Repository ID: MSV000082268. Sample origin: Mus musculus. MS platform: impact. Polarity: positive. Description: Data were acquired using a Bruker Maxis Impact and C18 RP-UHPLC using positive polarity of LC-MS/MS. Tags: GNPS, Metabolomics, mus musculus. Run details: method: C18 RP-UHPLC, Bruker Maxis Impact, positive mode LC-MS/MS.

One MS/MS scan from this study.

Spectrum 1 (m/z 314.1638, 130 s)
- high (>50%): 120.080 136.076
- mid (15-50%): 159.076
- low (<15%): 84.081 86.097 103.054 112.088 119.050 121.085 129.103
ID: Low-mass fragments fit 136.076 C8H10NO+, 103.054 C8H7+, 86.097 C5H12N+, 84.081 C5H10N+. Commonly read as 136.076 (tyrosine immonium), though other structures fit. Formula: undetermined. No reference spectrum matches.
